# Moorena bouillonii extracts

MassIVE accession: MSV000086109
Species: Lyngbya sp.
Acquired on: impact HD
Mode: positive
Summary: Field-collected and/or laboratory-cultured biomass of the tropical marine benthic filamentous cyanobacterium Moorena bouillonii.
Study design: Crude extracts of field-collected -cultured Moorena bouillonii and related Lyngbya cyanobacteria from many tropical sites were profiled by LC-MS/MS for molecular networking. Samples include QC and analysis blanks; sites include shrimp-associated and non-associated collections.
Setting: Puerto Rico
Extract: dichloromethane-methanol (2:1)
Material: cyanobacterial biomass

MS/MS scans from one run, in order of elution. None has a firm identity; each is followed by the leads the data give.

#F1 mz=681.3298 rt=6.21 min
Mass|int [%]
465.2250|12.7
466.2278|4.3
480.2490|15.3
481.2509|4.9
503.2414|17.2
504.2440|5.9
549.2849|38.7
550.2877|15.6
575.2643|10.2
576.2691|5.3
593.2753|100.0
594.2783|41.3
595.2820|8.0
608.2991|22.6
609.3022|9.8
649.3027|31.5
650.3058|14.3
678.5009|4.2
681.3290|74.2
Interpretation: Mass differences fit CH4O to 649.3027, C5H8O4 to 549.2849.

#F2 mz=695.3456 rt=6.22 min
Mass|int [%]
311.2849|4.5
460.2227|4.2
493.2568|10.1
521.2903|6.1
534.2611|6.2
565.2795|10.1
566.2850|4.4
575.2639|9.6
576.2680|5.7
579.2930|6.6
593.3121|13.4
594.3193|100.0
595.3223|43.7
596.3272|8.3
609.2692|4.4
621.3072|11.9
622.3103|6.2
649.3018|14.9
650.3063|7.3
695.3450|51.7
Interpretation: Ion formula probably C40H47N4O7+. This scan alone may not settle the call.

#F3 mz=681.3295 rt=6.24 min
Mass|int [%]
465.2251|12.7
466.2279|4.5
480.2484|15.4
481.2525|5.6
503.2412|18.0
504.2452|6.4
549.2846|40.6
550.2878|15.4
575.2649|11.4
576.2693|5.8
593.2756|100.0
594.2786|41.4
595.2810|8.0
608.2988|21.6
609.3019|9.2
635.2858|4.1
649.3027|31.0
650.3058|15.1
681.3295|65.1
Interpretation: Mass differences fit CH4O to 649.3027, C5H8O4 to 549.2846.

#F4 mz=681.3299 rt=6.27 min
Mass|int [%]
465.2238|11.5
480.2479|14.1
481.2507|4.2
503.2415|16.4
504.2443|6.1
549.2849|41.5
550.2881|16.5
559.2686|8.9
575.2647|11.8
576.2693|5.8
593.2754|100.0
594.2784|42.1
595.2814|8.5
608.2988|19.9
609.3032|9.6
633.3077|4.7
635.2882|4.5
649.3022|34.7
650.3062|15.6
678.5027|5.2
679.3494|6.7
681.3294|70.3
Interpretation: Mass differences fit CH4O to 649.3022, C5H8O4 to 549.2849.

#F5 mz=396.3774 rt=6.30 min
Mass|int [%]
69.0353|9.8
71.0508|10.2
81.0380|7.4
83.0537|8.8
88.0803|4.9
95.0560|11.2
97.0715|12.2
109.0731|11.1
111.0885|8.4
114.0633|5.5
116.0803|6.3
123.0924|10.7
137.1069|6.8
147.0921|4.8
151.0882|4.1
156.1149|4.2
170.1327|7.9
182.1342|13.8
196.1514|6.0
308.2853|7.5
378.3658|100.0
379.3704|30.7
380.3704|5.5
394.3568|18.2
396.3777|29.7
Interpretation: Mass differences fit H2O to 378.3658. Fragments with one fitting formula: 137.1069 C8H13N2+.

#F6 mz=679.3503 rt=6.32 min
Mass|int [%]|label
290.2340|8.3|
377.2230|4.6|C24H29N2O2+
409.2499|5.7|C25H33N2O3+
473.2302|4.2|
503.2406|8.4|
549.2842|18.4|C34H37N4O3+
550.2887|6.9|
559.2689|100.0|C35H35N4O3+
560.2726|41.0|
561.2769|9.5|
577.2803|8.8|C35H37N4O4+
578.2845|5.3|
587.2642|20.7|
588.2687|8.6|
593.2757|31.4|C35H37N4O5+
594.2776|11.6|
633.3072|61.6|C38H41N4O5+
634.3102|30.5|
635.3101|7.1|
649.3021|7.8|C38H41N4O6+
676.5129|14.9|
677.5021|19.5|
679.3495|57.2|C40H47N4O6+ precursor
Interpretation: Ion formula probably C40H47N4O6+. (p = 0.58)

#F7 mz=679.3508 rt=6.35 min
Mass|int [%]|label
290.2339|7.1|
409.2503|4.1|
549.2847|7.4|C34H37N4O3+
559.2696|100.0|C35H35N4O3+
560.2726|42.1|
561.2780|9.6|
577.2793|7.3|C35H37N4O4+
578.2844|4.6|
587.2657|19.4|C38H37NO5+•
588.2685|8.7|
593.2759|5.2|C35H37N4O5+
633.3072|64.2|C38H41N4O5+
634.3104|29.0|
635.3132|6.5|
676.5143|11.3|
677.5074|11.5|
679.3505|48.1|C40H47N4O6+ precursor
Interpretation: Ion formula probably C40H47N4O6+. (p = 0.58)

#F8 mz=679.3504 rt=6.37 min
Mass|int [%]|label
473.2292|4.4|
549.2851|6.5|C34H37N4O3+
559.2693|100.0|C35H35N4O3+
560.2721|42.5|
561.2766|9.3|
577.2808|6.6|C35H37N4O4+
578.2848|4.2|
587.2641|21.1|
588.2677|9.3|
633.3076|56.8|C38H41N4O5+
634.3109|28.4|
635.3140|5.6|
679.3505|41.9|C40H47N4O6+ precursor
Interpretation: Ion formula probably C40H47N4O6+. (p = 0.58)

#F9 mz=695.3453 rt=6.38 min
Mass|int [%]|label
311.2840|5.2|
503.2414|15.0|
504.2441|5.1|
549.2852|28.5|
550.2870|10.6|
575.2634|5.9|
593.2758|100.0|C35H37N4O5+
594.2789|44.7|
595.2818|8.5|
622.3155|7.4|C39H44NO6+
649.3032|22.5|C38H41N4O6+
650.3061|11.6|
695.3457|63.3|C40H47N4O7+ precursor
Interpretation: C40H47N4O7+; most likely C40H46N4O7 as [M+H]+. No structure assigned. This scan alone may not settle the call. (p = 0.73)

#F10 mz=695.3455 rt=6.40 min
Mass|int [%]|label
503.2422|15.5|
504.2446|5.8|
549.2847|28.6|
550.2875|11.9|
575.2621|6.3|
593.2751|100.0|C35H37N4O5+
594.2783|43.6|
595.2818|8.9|
622.3141|7.3|
649.3030|22.2|C38H41N4O6+
650.3061|10.8|
695.3447|54.7|C40H47N4O7+ precursor
Interpretation: Ion formula probably C40H47N4O7+. This scan alone may not settle the call. (p = 0.71)

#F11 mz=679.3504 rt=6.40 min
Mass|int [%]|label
549.2825|5.3|
559.2689|100.0|C35H35N4O3+
560.2717|41.3|
561.2771|10.6|
577.2819|6.8|C35H37N4O4+
587.2643|21.5|C38H37NO5+•
588.2676|8.2|
633.3073|67.5|C38H41N4O5+
634.3102|33.0|
635.3128|7.2|
679.3497|42.3|C40H47N4O6+ precursor
Interpretation: Ion formula probably C40H47N4O6+. (p = 0.58)

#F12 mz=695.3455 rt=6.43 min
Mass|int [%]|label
503.2414|15.9|
504.2445|5.9|
549.2844|28.7|
550.2872|11.9|
575.2634|6.5|
593.2753|100.0|C35H37N4O5+
594.2789|41.1|
595.2825|8.8|
601.3152|5.8|
622.3132|7.2|
649.3019|21.9|C38H41N4O6+
650.3055|10.8|
675.3546|4.8|
695.3450|49.1|C40H47N4O7+ precursor
Interpretation: C40H47N4O7+; most likely C40H46N4O7 as [M+H]+. No structure assigned. This scan alone may not settle the call. (p = 0.71).
Structure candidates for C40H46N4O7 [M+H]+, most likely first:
- 0.11 C=Cc1c(C)c2cc3nc(c4c5[nH]c(cc6nc(cc1[nH]2)C(C)=C6CC)c(C)c5C(=O)OC4(OCC)C(=O)OC)C(CCC(=O)OCCC)C3C (in silico)
- 0.89 none of these

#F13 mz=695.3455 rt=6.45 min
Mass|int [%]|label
503.2417|16.2|C31H35O6+
504.2445|6.3|
549.2852|28.0|
550.2876|11.3|
575.2659|6.4|C35H35N4O4+
593.2758|100.0|C35H37N4O5+
594.2786|43.5|
595.2812|8.7|
622.3146|6.3|
649.3027|21.9|C38H41N4O6+
650.3054|10.2|
695.3451|49.9|C40H47N4O7+ precursor
Interpretation: C40H47N4O7+; most likely C40H46N4O7 as [M+H]+. No structure assigned. This scan alone may not settle the call. (p = 0.72).
Structure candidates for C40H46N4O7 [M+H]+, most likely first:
- 0.11 C=Cc1c(C)c2cc3nc(c4c5[nH]c(cc6nc(cc1[nH]2)C(C)=C6CC)c(C)c5C(=O)OC4(OCC)C(=O)OC)C(CCC(=O)OCCC)C3C (in silico)
- 0.89 none of these

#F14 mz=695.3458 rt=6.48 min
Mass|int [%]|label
311.2849|7.5|
503.2423|17.8|
504.2449|6.2|
549.2848|28.4|
550.2878|11.3|
575.2642|5.6|C35H35N4O4+
593.2756|100.0|C35H37N4O5+
594.2773|42.4|
595.2812|8.5|
601.3156|11.7|
602.3227|5.1|C35H44N3O6+
622.3124|6.0|
649.3035|19.0|
650.3076|8.0|
675.3542|8.1|
676.3559|4.2|
693.3654|6.3|
695.3453|41.9|C40H47N4O7+ precursor
Interpretation: C40H47N4O7+; most likely C40H46N4O7 as [M+H]+. No structure assigned. This scan alone may not settle the call. (p = 0.72).
Structure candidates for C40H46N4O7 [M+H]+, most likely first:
- 0.11 C=Cc1c(C)c2cc3nc(c4c5[nH]c(cc6nc(cc1[nH]2)C(C)=C6CC)c(C)c5C(=O)OC4(OCC)C(=O)OC)C(CCC(=O)OCCC)C3C (in silico)
- 0.89 none of these

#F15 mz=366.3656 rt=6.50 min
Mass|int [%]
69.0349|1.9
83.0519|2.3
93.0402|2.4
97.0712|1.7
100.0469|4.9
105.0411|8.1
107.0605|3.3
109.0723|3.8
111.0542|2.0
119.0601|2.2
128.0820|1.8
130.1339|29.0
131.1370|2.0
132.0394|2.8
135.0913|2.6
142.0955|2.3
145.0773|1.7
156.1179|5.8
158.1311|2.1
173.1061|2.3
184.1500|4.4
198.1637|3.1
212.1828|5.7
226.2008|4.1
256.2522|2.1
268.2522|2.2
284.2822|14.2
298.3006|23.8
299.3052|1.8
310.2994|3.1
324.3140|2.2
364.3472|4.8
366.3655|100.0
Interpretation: Fragments with one fitting formula: 135.0913 C8H11N2+, 130.1339 C6H16N3+, 128.0820 C5H10N3O+, 119.0601 C7H7N2+, 107.0605 C6H7N2+.
